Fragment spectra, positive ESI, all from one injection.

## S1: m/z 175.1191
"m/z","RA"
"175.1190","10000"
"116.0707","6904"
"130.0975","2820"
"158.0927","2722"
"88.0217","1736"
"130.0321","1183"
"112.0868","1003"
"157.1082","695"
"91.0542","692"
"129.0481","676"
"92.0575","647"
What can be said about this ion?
Likely Arginine, NC(N)=NCCCC(N)C(=O)O (C6H14N4O2, [M+H]+). Confidence 0.72. Retention 35 s.
Annotated peaks: 112.0868 C5H10N3+ (CH5NO2 lost) | 116.0707 C5H10NO2+ (CH5N3 lost) | 130.0975 C5H12N3O+ (CH3NO lost) | 157.1082 C6H13N4O+ (H2O lost) | 158.0927 C6H12N3O2+ (NH3 lost) | 175.1190 C6H15N4O2+ (precursor)
Possible structures for C6H14N4O2 [M+H]+ (probability): 0.72 Arginine, NC(N)=NCCCC(N)C(=O)O | 0.28 not listed

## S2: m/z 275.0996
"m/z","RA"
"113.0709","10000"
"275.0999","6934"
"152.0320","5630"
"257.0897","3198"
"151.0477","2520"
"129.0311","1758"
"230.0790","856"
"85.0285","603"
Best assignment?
Tentative composition C12H16N2NaO4+. Confidence 0.54. Retention 33 s.
Annotated peaks: 85.0285 C4H5O2+ | 113.0709 C5H9N2O+ | 129.0311 C7H6NaO+ | 151.0477 C5H8N2NaO2+ | 152.0320 C5H7NNaO3+ | 230.0790 C11H13NNaO3+ (CH3NO lost) | 257.0897 C12H14N2NaO3+ (H2O lost) | 275.0999 C12H16N2NaO4+ (precursor)
Possible structures for C12H16N2O4 [M+Na]+ (probability): 0.21 NC(CCC(=O)NCc1ccccc1O)C(=O)O | 0.10 NC(CCC(=O)NCc1ccc(O)cc1)C(=O)O | 0.69 not listed

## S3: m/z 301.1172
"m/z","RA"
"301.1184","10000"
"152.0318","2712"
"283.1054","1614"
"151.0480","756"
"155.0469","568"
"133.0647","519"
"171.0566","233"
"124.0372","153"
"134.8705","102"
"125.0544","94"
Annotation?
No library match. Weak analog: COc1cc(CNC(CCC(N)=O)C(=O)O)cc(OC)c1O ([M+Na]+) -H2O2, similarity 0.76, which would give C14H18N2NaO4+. No confident formula. Precursor loses H2O to 283.1054. Retention 86 s.

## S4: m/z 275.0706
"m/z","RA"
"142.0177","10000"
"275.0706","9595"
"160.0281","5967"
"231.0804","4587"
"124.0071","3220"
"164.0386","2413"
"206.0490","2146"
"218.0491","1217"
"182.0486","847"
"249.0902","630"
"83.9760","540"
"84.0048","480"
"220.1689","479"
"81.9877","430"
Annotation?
Likely calcium adduct ion: CaC12H15N2O3+. Confidence 0.83. Retention 73 s.

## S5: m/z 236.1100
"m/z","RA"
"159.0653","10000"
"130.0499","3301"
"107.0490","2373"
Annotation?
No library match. No confident formula. By mass alone: 107.0490 C7H7O+. Retention 35 s.

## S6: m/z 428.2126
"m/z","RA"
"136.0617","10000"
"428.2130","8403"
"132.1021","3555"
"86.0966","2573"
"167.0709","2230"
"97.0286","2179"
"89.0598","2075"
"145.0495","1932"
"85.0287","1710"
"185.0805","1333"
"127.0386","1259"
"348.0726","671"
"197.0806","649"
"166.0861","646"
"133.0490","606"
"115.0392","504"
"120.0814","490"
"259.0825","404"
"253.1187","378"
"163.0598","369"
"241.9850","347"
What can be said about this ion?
Tentative composition C17H34NO11+. The call may need more than this one scan. Confidence 0.70. Retention 32 s.
Annotated peaks: 85.0287 C4H5O2+ | 89.0598 C4H9O2+ | 97.0286 C5H5O2+ | 115.0392 C5H7O3+ | 127.0386 C6H7O3+ | 133.0490 C5H9O4+ | 145.0495 C6H9O4+ | 166.0861 C9H12NO2+ | 167.0709 C9H11O3+ | 185.0805 C9H13O4+ | 197.0806 C10H13O4+ | 428.2130 C17H34NO11+ (precursor)

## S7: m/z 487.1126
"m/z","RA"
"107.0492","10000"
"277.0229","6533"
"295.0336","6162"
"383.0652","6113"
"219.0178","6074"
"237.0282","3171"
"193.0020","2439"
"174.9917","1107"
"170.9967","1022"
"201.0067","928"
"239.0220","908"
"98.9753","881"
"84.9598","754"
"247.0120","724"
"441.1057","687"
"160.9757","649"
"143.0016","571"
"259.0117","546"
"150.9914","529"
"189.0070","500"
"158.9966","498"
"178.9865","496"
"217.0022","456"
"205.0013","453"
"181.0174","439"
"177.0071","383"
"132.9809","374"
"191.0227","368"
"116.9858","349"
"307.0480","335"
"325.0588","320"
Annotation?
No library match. Candidate ion formulas, none certain: C18H23N4O10S+ (97% of fragment height). By mass alone: 107.0492 C7H7O+. Retention 89 s.

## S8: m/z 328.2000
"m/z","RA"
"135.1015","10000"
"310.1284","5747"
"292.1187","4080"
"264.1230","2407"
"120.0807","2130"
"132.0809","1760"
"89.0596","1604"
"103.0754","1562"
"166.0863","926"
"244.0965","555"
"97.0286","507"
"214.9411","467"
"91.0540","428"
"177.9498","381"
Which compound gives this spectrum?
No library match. No confident formula. By mass alone: 135.1015 C6H15O3+, 132.0809 C9H10N+, 120.0807 C8H10N+, 103.0754 C5H11O2+, 97.0286 C5H5O2+, 89.0596 C4H9O2+. Retention 38 s.

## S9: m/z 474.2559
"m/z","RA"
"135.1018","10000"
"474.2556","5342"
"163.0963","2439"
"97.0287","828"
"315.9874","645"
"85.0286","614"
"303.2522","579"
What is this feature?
Tentative composition C19H40NO12+. Confidence 0.63. Retention 67 s.
Annotated peaks: 85.0286 C4H5O2+ | 97.0287 C5H5O2+ | 135.1018 C6H15O3+ | 163.0963 C7H15O4+ | 303.2522 C17H35O4+ | 474.2556 C19H40NO12+ (precursor)

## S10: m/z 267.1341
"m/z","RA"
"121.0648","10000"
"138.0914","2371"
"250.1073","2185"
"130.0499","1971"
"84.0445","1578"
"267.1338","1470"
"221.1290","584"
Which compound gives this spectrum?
Likely gamma-glutamyltyramine, NC(CCC(=O)NCCc1ccc(O)cc1)C(=O)O (C13H18N2O4, [M+H]+). Confidence 0.72. Retention 39 s.
Annotated peaks: 84.0445 C4H6NO+ | 121.0648 C8H9O+ | 130.0499 C5H8NO3+ | 138.0914 C8H12NO+ | 221.1290 C12H17N2O2+ (CH2O2 lost) | 250.1073 C13H16NO4+ (NH3 lost) | 267.1338 C13H19N2O4+ (precursor)
Possible structures for C13H18N2O4 [M+H]+ (probability): 0.72 gamma-glutamyltyramine, NC(CCC(=O)NCCc1ccc(O)cc1)C(=O)O | 0.03 NC(=O)CCC(NCCc1ccc(O)cc1)C(=O)O | 0.25 not listed

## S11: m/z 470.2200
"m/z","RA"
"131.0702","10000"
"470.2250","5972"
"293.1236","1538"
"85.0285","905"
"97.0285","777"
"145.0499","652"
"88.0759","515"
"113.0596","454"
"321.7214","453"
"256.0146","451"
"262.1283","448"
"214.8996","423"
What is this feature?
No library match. No confident formula. By mass alone: 131.0702 C6H11O3+, 97.0285 C5H5O2+, 88.0759 C4H10NO+, 85.0285 C4H5O2+. Retention 35 s.

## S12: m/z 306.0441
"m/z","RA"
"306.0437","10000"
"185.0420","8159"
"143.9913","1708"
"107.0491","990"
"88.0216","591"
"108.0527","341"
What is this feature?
Likely CN(C)C(=S)SC1OC(CO)C(O)C(O)C1O (C9H17NO5S2, [M+Na]+). Confidence 0.74. Retention 37 s.
Annotated peaks: 88.0216 C3H6NS+ | 107.0491 C7H7O+ | 143.9913 C3H7NNaS2+ | 185.0420 C6H10NaO5+ | 306.0437 C9H17NNaO5S2+ (precursor)
Possible structures for C9H17NO5S2 [M+Na]+ (probability): 0.74 CN(C)C(=S)SC1OC(CO)C(O)C(O)C1O | 0.26 not listed

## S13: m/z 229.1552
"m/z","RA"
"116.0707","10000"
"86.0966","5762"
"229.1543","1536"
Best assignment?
[M+H]+ of C11H20N2O3; a weak lead is H-Ile-Pro-OH, CCC(C)C(N)C(=O)N1CCCC1C(=O)O or something close to it. Likely class: Carboxylic acids and derivatives. Confidence 0.53. Retention 61 s.
Annotated peaks: 86.0966 C5H12N+ | 116.0707 C5H10NO2+ | 229.1543 C11H21N2O3+ (precursor)
Possible structures for C11H20N2O3 [M+H]+ (probability): 0.39 H-Ile-Pro-OH, CCC(C)C(N)C(=O)N1CCCC1C(=O)O | 0.27 Leucylproline, CC(C)CC(N)C(=O)N1CCCC1C(=O)O | 0.03 CC=C(NC(=O)C(N)CC(C)C)C(=O)OC (in silico) | 0.31 not listed

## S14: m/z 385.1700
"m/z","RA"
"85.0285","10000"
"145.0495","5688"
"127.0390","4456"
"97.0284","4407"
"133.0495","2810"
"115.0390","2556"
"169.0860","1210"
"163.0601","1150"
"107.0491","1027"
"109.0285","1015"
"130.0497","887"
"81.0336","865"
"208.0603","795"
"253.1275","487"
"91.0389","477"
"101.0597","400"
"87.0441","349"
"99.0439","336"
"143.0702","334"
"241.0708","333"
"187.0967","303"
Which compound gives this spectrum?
Ion C15H29O11+, likely [M+H]+ of C15H28O11; structure open. Confidence 0.73. Retention 32 s.
Annotated peaks: 81.0336 C5H5O+ | 85.0285 C4H5O2+ | 91.0389 C3H7O3+ | 97.0284 C5H5O2+ | 101.0597 C5H9O2+ | 107.0491 C7H7O+ | 109.0285 C6H5O2+ | 115.0390 C5H7O3+ | 127.0390 C6H7O3+ | 133.0495 C5H9O4+ | 145.0495 C6H9O4+ | 163.0601 C6H11O5+ | 169.0860 C9H13O3+ | 253.1275 C10H21O7+

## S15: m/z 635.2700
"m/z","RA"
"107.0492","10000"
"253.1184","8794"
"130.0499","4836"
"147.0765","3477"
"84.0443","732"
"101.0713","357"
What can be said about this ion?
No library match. No confident formula. By mass alone: 147.0765 C5H11N2O3+, 130.0499 C5H8NO3+, 107.0492 C7H7O+, 84.0443 C4H6NO+. Retention 33 s.

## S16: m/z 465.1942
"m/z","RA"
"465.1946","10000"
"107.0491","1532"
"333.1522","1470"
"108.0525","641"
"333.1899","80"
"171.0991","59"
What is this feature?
Ion C18H34NaO12+, likely [M+Na]+ of C18H34O12; structure open. This ion alone may not settle the call. Confidence 0.90. Retention 94 s.
Annotated peaks: 107.0491 C7H7O+ | 333.1522 C13H26NaO8+ | 465.1946 C18H34NaO12+ (precursor)

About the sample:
Organism: Cucumis melo
Mass spectrometer: Q Exactive
Preparation in this study: Melon root extracts analysed by LC-MS/MS on a Q Exactive; root sections start, middle and end sampled 5 days after bacterization.
Time: 5 days
Material: root, end section
Data set: bacterized roots
